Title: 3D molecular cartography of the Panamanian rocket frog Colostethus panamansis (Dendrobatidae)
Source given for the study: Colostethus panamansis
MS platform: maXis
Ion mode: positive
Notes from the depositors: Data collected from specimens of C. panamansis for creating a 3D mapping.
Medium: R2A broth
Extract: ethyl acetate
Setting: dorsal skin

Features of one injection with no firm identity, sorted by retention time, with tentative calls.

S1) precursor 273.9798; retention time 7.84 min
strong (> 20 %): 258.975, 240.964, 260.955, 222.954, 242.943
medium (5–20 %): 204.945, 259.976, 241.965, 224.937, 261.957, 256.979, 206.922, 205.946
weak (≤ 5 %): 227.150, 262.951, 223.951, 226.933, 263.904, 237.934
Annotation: Reads as inorganic or metal-containing ion.

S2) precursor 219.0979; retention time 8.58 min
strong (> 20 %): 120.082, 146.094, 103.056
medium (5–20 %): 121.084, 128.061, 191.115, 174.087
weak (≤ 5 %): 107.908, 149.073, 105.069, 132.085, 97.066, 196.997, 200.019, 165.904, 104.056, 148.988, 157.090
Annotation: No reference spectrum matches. Formula candidates: C8H15N2O5+ (49% of fragment height).

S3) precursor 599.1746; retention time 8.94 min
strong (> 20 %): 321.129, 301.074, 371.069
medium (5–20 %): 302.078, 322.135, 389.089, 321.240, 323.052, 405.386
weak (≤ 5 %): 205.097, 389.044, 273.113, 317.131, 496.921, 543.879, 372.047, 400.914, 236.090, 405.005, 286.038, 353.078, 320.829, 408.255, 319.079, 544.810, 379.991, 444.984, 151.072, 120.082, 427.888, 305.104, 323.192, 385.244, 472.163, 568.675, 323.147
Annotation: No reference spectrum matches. Formula candidates: C23H36O16P+ (86% of fragment height).

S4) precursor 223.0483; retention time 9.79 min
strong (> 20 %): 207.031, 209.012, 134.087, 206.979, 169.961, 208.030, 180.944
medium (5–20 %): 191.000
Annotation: Reads as metal adduct ion.

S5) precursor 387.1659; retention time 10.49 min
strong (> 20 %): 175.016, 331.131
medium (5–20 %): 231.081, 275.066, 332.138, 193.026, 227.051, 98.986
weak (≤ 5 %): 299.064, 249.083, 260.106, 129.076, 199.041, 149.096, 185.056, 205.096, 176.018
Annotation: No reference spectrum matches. Formula candidates: C19H23N4O5+ (89% of fragment height).

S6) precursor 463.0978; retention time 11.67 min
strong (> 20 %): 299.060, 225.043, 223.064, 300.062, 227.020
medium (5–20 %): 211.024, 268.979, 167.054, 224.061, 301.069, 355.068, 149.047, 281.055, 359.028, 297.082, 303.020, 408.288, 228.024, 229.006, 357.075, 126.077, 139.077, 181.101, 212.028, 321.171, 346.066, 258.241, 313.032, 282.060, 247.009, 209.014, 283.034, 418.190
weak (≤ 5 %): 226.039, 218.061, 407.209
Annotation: Reads as siloxane background ion.

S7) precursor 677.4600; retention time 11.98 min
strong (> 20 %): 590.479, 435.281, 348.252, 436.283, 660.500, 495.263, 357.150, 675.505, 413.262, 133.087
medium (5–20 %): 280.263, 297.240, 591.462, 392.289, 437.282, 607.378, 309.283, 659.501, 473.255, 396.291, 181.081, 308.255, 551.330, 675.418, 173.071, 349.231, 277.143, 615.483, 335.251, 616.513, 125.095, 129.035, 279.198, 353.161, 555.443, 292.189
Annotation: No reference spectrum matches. No formula scored well. Losses from the precursor: C3H2O3 to 591.462.

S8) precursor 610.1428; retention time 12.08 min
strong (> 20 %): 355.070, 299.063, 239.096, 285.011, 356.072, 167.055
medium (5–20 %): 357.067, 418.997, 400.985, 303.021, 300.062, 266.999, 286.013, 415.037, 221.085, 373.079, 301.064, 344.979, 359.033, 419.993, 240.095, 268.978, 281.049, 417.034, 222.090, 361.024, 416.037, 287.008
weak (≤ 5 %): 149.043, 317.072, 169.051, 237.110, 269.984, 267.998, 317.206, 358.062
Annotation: Reads as siloxane background ion.

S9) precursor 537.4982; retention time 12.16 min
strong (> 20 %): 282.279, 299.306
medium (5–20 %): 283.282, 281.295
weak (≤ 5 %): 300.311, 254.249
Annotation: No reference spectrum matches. Formula candidates: C33H65N2O3+ (71% of fragment height). The first would be C33H64N2O3 as [M+H]+. Assuming C33H65N2O3+: main product ions: 299.306 C18H39N2O+, 282.279 C18H36NO+, 281.295 C18H37N2+.

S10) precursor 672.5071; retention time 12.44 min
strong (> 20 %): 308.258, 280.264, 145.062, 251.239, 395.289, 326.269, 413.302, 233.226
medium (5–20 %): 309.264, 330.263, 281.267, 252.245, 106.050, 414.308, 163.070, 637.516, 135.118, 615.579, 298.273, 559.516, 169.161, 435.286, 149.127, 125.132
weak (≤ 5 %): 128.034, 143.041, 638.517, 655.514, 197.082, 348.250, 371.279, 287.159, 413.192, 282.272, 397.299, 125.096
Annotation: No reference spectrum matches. No formula scored well. Fragments with one fitting formula: 135.118 C10H15+, 125.132 C9H17+.

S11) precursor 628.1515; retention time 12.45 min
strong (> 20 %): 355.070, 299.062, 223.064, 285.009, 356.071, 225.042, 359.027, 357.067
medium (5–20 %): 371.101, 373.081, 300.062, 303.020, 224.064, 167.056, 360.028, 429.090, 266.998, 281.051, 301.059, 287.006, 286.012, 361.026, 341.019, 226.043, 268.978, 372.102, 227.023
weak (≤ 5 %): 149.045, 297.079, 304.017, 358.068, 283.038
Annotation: Reads as siloxane background ion.

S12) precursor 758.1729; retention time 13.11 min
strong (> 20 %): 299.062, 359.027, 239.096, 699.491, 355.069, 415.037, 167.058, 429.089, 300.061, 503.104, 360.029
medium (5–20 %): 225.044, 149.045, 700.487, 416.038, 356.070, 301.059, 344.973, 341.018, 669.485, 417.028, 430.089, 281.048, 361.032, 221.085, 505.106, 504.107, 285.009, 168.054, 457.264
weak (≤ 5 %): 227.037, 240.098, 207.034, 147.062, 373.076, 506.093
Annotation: Reads as siloxane background ion.

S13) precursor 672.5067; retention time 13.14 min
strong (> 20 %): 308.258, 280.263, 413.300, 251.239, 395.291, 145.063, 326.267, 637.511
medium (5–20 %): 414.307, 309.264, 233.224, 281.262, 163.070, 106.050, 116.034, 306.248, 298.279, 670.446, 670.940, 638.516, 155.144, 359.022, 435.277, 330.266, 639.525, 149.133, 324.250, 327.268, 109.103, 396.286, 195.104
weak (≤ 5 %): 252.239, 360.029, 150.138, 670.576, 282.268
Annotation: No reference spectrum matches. No formula scored well. Fragments with one fitting formula: 116.034 C4H6NO3+, 109.103 C8H13+.

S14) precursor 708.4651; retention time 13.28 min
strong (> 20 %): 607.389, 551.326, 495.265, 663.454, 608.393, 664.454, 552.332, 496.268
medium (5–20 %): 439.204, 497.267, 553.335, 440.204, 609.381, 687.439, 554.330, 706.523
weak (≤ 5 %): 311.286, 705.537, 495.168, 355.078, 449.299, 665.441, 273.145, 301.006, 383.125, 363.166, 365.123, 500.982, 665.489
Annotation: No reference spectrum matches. Formula candidates: C39H66NO10+ (86% of fragment height).

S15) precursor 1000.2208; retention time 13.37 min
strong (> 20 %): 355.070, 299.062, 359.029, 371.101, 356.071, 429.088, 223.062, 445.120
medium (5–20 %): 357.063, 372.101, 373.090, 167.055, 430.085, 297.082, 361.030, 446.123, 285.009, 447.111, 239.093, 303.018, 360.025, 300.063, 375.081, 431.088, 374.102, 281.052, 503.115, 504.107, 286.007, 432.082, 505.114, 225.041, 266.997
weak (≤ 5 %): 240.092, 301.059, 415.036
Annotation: Reads as siloxane background ion.

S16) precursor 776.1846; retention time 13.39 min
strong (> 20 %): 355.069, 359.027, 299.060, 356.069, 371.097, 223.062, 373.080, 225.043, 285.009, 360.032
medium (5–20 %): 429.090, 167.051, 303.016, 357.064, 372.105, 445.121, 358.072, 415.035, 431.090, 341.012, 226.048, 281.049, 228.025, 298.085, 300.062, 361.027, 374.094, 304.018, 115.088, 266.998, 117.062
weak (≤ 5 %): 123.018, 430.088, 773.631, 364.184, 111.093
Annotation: Reads as siloxane background ion.
